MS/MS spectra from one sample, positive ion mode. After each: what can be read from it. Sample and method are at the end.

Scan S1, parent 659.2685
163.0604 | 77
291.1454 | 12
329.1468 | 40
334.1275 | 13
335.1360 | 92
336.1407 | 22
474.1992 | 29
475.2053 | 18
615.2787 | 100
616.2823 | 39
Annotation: Ion formula probably C33H40N4NaO9+. (p = 0.74). RT = 2.6 min.
Annotated peaks: 615.2787 C32H40N4NaO7+ (CO2 lost)

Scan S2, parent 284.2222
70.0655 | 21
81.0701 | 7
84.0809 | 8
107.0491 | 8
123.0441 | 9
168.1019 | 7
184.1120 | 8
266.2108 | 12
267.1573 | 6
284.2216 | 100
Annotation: Ion C16H30NO3+, likely [M+H]+ of C16H29NO3; structure open. (p = 0.70). RT = 2.6 min.
Annotated peaks: 70.0655 C4H8N+; 81.0701 C6H9+; 84.0809 C5H10N+; 107.0491 C7H7O+; 123.0441 C7H7O2+; 168.1019 C9H14NO2+; 266.2108 C16H28NO2+ (H2O lost); 284.2216 C16H30NO3+ (precursor)

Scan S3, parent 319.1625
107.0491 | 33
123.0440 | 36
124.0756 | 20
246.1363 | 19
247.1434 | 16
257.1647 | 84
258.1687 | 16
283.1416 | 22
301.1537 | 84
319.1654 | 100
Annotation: Ion formula probably C17H23N2O4+. A better scan would help confirm this. (p = 0.73). RT = 2.6 min.
Candidates for C17H22N2O4 [M+H]+, with the chance of each: CCc1c(Cc2[nH]c(C(=O)O)c(C)c2CC)[nH]c(C(=O)O)c1C (0.20); none of these (0.80)
Annotated peaks: 107.0491 C7H7O+; 123.0440 C7H7O2+; 124.0756 C7H10NO+; 246.1363 C14H18N2O2+•; 247.1434 C14H19N2O2+ (C3H4O2 lost); 257.1647 C16H21N2O+ (CH2O3 lost); 301.1537 C17H21N2O3+ (H2O lost); 319.1654 C17H23N2O4+ (precursor)

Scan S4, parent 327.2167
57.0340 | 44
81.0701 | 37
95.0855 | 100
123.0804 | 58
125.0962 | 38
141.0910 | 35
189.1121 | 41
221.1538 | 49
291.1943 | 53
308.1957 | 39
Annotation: Neutral losses: 2 H2O to 291.1943. By mass alone: 95.0855 C7H11+, 81.0701 C6H9+, 57.0340 C3H5O+. No confident formula. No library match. RT = 2.6 min

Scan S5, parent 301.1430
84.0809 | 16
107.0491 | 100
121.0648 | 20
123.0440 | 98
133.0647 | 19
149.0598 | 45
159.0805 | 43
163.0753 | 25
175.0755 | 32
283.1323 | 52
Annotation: Neutral losses: H2O to 283.1323. By mass alone: 84.0809 C5H10N+. No confident formula. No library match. RT = 2.6 min

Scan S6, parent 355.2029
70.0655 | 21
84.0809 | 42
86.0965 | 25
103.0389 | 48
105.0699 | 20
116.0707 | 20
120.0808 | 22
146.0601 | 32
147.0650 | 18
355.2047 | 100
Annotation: Ion C21H27N2O3+, likely [M]+ of C21H27N2O3; structure open. A better scan would help confirm this. (p = 0.81). RT = 2.6 min.
Candidates for C21H27N2O3 [M]+, with the chance of each: C[N+](C)(C)C(Cc1ccccc1)C(=O)NC(Cc1ccccc1)C(=O)O (in silico) (0.18); none of these (0.82)
Annotated peaks: 70.0655 C4H8N+; 84.0809 C5H10N+; 86.0965 C5H12N+; 103.0389 C4H7O3+; 105.0699 C8H9+; 116.0707 C5H10NO2+; 120.0808 C8H10N+; 146.0601 C9H8NO+; 355.2047 C21H27N2O3+ (precursor)

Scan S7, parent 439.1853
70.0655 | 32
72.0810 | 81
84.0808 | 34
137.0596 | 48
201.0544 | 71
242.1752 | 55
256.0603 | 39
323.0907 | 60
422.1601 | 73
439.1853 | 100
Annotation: Ion C24H27N2O6+, likely [M+H]+ of C24H26N2O6; structure open. (p = 0.78). RT = 2.6 min.
Annotated peaks: 70.0655 C4H8N+; 72.0810 C4H10N+; 84.0808 C5H10N+; 137.0596 C8H9O2+; 201.0544 C12H9O3+; 256.0603 C14H10NO4+; 323.0907 C19H15O5+; 422.1601 C24H24NO6+ (NH3 lost); 439.1853 C24H27N2O6+ (precursor)

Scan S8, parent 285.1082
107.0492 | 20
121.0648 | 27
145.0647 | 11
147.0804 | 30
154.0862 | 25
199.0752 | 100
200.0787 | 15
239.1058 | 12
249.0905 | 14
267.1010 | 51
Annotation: Ion formula probably C15H18NaO4+. Another ion of the same compound would help confirm this. (p = 0.67). RT = 2.7 min.
Annotated peaks: 107.0492 C7H7O+; 121.0648 C8H9O+; 145.0647 C10H9O+; 147.0804 C10H11O+; 199.0752 C13H11O2+ (C2H7NaO2 lost); 239.1058 C14H16NaO2+ (CH2O2 lost); 267.1010 C15H16NaO3+ (H2O lost)

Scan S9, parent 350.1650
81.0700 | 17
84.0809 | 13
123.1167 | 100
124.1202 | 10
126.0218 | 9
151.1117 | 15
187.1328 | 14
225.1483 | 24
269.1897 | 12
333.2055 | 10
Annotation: By mass alone: 123.1167 C9H15+, 84.0809 C5H10N+, 81.0700 C6H9+. No confident formula. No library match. RT = 2.6 min

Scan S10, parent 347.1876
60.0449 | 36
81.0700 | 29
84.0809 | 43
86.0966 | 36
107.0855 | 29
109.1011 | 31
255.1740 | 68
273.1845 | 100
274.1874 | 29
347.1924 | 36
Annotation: By mass alone: 109.1011 C8H13+, 107.0855 C8H11+, 86.0966 C5H12N+, 84.0809 C5H10N+, 81.0700 C6H9+, 60.0449 C2H6NO+. Ranked ion formulas (unconfirmed): C19H28N2O2P+, score 0.28; C21H23N4O+, score 0.14. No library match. RT = 2.6 min

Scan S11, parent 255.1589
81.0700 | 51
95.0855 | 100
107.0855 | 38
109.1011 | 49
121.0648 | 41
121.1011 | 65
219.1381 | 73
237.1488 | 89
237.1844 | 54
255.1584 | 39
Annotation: Neutral losses: H2O to 237.1488, 2 H2O to 219.1381, C6H10O4 to 109.1011. By mass alone: 109.1011 C8H13+, 107.0855 C8H11+, 95.0855 C7H11+, 81.0700 C6H9+. No confident formula. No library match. RT = 2.7 min

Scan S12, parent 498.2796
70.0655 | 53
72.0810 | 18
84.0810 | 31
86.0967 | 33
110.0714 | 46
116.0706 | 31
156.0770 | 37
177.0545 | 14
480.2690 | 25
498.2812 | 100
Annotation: Neutral losses: H2O to 480.2690. Ranked ion formulas (unconfirmed): C24H40N3O8+, score 0.57; C28H40N3O3S+, score 0.09. If right, neutral C24H39N3O8, [M+H]+. Assuming C24H40N3O8+: main product ions: 480.2690 C24H38N3O7+, 177.0545 C10H9O3+, 156.0770 C6H10N3O2+, 116.0706 C5H10NO2+, 110.0714 C5H8N3+, 86.0967 C5H12N+, 84.0810 C5H10N+, 72.0810 C4H10N+, 70.0655 C4H8N+. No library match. RT = 2.6 min

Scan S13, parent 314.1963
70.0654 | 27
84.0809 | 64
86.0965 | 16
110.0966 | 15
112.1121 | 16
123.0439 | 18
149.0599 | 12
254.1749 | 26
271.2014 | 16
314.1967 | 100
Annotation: Neutral losses: C2H4O2 to 254.1749. Ranked ion formulas (unconfirmed): C16H28NO5+, score 0.87. If right, neutral C16H27NO5, [M+H]+. Assuming C16H28NO5+: fragment formulas: 254.1749 C14H24NO3+, 149.0599 C9H9O2+, 123.0439 C7H7O2+, 112.1121 C7H14N+, 110.0966 C7H12N+, 86.0965 C5H12N+, 84.0809 C5H10N+, 70.0654 C4H8N+. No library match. RT = 2.6 min

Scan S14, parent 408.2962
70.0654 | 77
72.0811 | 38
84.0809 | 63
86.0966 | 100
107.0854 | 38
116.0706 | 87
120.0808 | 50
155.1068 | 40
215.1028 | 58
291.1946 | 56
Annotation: By mass alone: 120.0808 C8H10N+, 116.0706 C5H10NO2+, 107.0854 C8H11+, 86.0966 C5H12N+, 84.0809 C5H10N+, 72.0811 C4H10N+, 70.0654 C4H8N+. Ranked ion formulas (unconfirmed): C20H42NO7+, score 0.25. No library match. RT = 2.6 min

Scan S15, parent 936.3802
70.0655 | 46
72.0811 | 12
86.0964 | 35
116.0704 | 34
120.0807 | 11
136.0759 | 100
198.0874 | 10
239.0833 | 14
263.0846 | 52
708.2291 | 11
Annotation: By mass alone: 120.0807 C8H10N+, 116.0704 C5H10NO2+, 86.0964 C5H12N+, 72.0811 C4H10N+, 70.0655 C4H8N+. No confident formula. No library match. RT = 2.6 min

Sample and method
Organism or sample type: Mus musculus
MS platform: Q Exactive
Preparation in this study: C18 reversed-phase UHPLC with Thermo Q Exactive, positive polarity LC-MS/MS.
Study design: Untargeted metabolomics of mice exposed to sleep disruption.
Sample metadata: treatment: sleep disruption (group not specified); method: C18 reversed-phase UHPLC, positive mode, Q Exactive; strain: C57BL/6N
Data set: ONR MouseStudy
Accession: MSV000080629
